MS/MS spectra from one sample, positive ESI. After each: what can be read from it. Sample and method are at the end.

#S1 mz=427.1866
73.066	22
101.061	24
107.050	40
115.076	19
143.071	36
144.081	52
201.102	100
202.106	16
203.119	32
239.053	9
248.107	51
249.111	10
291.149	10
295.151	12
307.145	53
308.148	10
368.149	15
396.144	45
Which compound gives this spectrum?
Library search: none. No formula scored well. Fragments with one fitting formula: 144.081 C10H10N+, 101.061 C5H9O2+, 73.066 C4H9O+. Eluted at 5.2 min.

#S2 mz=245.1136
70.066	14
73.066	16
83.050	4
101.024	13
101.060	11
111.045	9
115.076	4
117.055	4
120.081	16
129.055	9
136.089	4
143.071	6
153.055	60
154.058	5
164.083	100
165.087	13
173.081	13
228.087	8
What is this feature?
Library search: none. No formula scored well. Fragments with one fitting formula: 101.060 C5H9O2+, 101.024 C4H5O3+, 73.066 C4H9O+, 70.066 C4H8N+. Eluted at 5.2 min.

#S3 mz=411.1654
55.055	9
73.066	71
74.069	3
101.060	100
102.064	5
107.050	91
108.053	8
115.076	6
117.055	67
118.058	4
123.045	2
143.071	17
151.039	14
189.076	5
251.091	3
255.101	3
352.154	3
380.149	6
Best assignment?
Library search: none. Tentative formulas, best first: C20H27O9+ (score 0.63, explains 83%); C21H23N4O5+ (score 0.15, explains 92%). The first would be C20H26O9 as [M+H]+. Under C20H27O9+: peaks explained: 107.050 C7H7O+, 101.060 C5H9O2+, 73.066 C4H9O+. Eluted at 5.2 min.

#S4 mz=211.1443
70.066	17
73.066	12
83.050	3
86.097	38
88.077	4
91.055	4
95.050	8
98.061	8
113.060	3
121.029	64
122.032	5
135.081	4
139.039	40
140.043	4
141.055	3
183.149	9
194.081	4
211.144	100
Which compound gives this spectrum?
Peaks explained: 183.149 C10H19N2O+, 86.097 C5H12N+, 73.066 C4H9O+, 70.066 C4H8N+. Best ion formula, uncertain: C11H19N2O2+. Eluted at 5.2 min.

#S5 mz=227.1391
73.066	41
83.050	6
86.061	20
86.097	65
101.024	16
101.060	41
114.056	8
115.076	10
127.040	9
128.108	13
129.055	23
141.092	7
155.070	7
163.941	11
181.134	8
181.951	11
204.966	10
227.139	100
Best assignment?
Peaks explained: 129.055 C6H9O3+, 101.060 C5H9O2+, 86.097 C5H12N+, 73.066 C4H9O+. Ion C11H19N2O3+, likely [M+H]+ of C11H18N2O3; structure open. (p = 0.79). Eluted at 5.1 min.

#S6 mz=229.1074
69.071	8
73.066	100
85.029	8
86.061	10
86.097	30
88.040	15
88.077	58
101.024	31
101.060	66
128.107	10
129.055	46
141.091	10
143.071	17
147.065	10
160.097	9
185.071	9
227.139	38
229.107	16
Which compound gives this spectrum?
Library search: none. No formula scored well. Fragments with one fitting formula: 101.060 C5H9O2+, 101.024 C4H5O3+, 88.077 C4H10NO+, 86.097 C5H12N+, 73.066 C4H9O+. Commonly read as 86.097 (leucine or isoleucine immonium), though other structures fit. Eluted at 5.1 min.

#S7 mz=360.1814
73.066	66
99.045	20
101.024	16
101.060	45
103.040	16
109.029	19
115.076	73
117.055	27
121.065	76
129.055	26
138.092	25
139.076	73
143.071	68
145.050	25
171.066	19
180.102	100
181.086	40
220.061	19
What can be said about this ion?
Fragments: 180.102 C10H14NO2+, 139.076 C8H11O2+, 121.065 C8H9O+, 115.076 C6H11O2+, 101.060 C5H9O2+, 73.066 C4H9O+. Best ion formula, uncertain: C20H26NO5+. (p = 0.72). Eluted at 5.2 min.

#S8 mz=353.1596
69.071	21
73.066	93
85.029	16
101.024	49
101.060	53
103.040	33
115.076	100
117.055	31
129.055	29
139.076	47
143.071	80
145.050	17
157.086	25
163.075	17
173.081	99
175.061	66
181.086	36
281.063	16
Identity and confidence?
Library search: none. Tentative formulas, best first: C18H25O7+ (score 0.74, explains 94%). The first would be C18H24O7 as [M+H]+. Under C18H25O7+: peaks explained: 173.081 C8H13O4+, 115.076 C6H11O2+. Eluted at 5.1 min.

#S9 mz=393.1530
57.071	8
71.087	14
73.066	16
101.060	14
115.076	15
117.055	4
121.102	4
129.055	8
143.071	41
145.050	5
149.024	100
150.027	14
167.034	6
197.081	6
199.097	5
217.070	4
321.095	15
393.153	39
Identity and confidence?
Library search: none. No formula scored well. Fragments with one fitting formula: 101.060 C5H9O2+, 73.066 C4H9O+, 71.087 C5H11+, 57.071 C4H9+. Eluted at 5.1 min.

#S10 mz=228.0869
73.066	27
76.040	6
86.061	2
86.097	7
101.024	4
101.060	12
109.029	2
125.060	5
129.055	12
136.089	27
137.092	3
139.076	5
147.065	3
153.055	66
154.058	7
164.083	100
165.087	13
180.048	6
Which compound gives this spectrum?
Best ion formula, uncertain: C10H14NO5+. This ion alone may not settle the call. (p = 0.70). Eluted at 5.2 min.

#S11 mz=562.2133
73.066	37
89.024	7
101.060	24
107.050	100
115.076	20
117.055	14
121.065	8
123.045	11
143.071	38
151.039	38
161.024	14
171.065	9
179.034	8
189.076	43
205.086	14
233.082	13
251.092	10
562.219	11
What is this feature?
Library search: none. Tentative formulas, best first: C24H36NO14+ (score 0.59, explains 97%). The first would be C24H32O14 as [M+NH4]+. Under C24H36NO14+: fragments: 189.076 C8H13O5+, 151.039 C8H7O3+, 107.050 C7H7O+. Eluted at 5.2 min.

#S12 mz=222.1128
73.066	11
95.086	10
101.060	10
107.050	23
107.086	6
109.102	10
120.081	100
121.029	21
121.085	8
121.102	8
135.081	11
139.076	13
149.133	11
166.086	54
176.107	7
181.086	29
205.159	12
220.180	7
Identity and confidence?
Main product ions: 181.086 C10H13O3+, 166.086 C9H12NO2+, 120.081 C8H10N+, 107.050 C7H7O+. Ion C12H16NO3+, likely [M+H]+ of C12H15NO3; structure open. (p = 0.85). Eluted at 5.1 min.

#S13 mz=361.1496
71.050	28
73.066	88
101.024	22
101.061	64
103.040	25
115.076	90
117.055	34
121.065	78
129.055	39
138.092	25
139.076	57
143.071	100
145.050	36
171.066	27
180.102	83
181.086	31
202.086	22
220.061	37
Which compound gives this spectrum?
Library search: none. Tentative formulas, best first: C17H21N4O5+ (score 0.08, explains 100%). Precursor loses C6H12O6 to 181.086. Fragments with one fitting formula: 117.055 C5H9O3+, 103.040 C4H7O3+, 101.061 C5H9O2+, 73.066 C4H9O+, 71.050 C4H7O+. Eluted at 5.1 min.

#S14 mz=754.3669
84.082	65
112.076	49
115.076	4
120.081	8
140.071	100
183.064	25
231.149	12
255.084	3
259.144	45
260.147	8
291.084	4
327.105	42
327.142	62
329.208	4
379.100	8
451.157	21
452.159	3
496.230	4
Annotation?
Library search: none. No formula scored well. Fragments with one fitting formula: 120.081 C8H10N+, 84.082 C5H10N+. Commonly read as 84.082 (lysine or pipecolate immonium), though other structures fit. Eluted at 5.1 min.

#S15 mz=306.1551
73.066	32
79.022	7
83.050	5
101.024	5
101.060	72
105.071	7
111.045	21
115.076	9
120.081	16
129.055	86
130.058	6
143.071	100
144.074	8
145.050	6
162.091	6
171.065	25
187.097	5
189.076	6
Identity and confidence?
Fragments: 129.055 C6H9O3+, 101.060 C5H9O2+. Best ion formula, uncertain: C13H24NO7+. (p = 0.59). Eluted at 5.2 min.

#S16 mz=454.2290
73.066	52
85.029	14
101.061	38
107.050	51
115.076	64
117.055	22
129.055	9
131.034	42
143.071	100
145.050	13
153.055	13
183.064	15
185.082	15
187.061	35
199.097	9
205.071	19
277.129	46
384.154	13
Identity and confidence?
Peaks explained: 115.076 C6H11O2+, 73.066 C4H9O+. Best ion formula, uncertain: C19H36NO11+. (p = 0.56). Eluted at 5.1 min.

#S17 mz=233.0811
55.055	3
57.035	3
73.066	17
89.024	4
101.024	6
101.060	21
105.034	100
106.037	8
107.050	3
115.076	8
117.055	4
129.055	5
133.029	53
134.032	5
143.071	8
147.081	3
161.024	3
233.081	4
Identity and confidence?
Peaks explained: 133.029 C8H5O2+, 105.034 C7H5O+, 101.060 C5H9O2+, 101.024 C4H5O3+. Ion C13H13O4+, likely [M+H]+ of C13H12O4; structure open. (p = 0.76). Eluted at 5.1 min.

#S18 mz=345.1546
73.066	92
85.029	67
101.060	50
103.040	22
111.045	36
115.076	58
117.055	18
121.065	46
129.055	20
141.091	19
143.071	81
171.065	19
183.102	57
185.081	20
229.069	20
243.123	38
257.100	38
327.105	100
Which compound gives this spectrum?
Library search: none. No formula scored well. Precursor loses C6H10O5 to 183.102. Fragments with one fitting formula: 117.055 C5H9O3+, 103.040 C4H7O3+, 101.060 C5H9O2+, 85.029 C4H5O2+, 73.066 C4H9O+. Eluted at 5.2 min.

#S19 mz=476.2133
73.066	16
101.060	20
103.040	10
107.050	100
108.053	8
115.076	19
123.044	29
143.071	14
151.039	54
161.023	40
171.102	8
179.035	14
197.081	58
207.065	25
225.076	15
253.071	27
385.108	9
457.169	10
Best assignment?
Main product ions: 197.081 C10H13O4+, 107.050 C7H7O+. Best ion formula, uncertain: C21H34NO11+. (p = 0.53). Eluted at 5.2 min.

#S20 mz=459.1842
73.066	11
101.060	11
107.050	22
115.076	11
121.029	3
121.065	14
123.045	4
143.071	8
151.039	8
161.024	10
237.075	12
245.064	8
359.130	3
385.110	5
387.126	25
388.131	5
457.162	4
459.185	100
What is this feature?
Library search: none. Tentative formulas, best first: C19H32NaO11+ (score 0.08, explains 93%). Fragments with one fitting formula: 123.045 C7H7O2+, 101.060 C5H9O2+, 73.066 C4H9O+. Eluted at 5.2 min.

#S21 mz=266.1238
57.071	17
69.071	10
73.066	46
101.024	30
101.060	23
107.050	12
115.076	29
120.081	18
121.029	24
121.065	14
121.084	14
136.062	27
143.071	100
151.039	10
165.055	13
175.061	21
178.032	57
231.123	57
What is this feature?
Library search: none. No formula scored well. Precursor loses C3H9NO2 to 175.061. Fragments with one fitting formula: 101.060 C5H9O2+, 101.024 C4H5O3+, 73.066 C4H9O+, 69.071 C5H9+, 57.071 C4H9+. Eluted at 5.2 min.

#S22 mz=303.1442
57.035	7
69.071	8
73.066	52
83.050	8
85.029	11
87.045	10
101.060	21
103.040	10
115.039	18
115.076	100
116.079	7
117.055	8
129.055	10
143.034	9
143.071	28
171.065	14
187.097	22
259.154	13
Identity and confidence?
Peaks explained: 187.097 C9H15O4+, 171.065 C8H11O4+, 115.076 C6H11O2+, 115.039 C5H7O3+, 101.060 C5H9O2+, 73.066 C4H9O+. Best ion formula, uncertain: C14H23O7+. (p = 0.53). Eluted at 5.2 min.

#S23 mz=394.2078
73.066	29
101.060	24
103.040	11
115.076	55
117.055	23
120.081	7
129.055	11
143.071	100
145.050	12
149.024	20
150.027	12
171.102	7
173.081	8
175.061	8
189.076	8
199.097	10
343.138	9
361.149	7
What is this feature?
Main product ions: 149.024 C8H5O3+, 145.050 C6H9O4+, 117.055 C5H9O3+, 115.076 C6H11O2+, 101.060 C5H9O2+, 73.066 C4H9O+. Best ion formula, uncertain: C17H32NO9+. (p = 0.64). Eluted at 5.2 min.

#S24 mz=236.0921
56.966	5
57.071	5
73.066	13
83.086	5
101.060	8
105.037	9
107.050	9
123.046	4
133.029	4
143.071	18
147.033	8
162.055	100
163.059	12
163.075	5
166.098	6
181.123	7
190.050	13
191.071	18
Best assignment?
Best ion formula, uncertain: C12H14NO4+. The call may need more than this one scan. (p = 0.73). Eluted at 5.2 min.

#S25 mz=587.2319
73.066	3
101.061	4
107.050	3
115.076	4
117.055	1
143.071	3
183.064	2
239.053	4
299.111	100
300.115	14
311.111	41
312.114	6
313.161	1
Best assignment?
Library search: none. Tentative formulas, best first: C25H40NaO14+ (score 0.33, explains 100%). Eluted at 5.2 min.

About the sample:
Source: Fusarium fujikuroi
Mass spectrometer: Q Exactive
Study design: Fusarium fujikuroi was grown in high- or low-nitrogen ICI medium, with or without conditioned medium from Ralstonia solanacearum GMI1000 or its ralsolamycin-deficient ΔrmyA mutant. The study asks how the bacterial lipopeptide ralsolamycin changes fungal secondary metabolite production.
Sample: medium: high-nitrogen ICI medium (60 mM NH4NO3); material: culture extract; treatment: conditioned medium of R. solanacearum ΔrmyA mutant (no ralsolamycin)
Dataset: Fusarium
Tags: Co-Culture 10% ICI 100% ICI
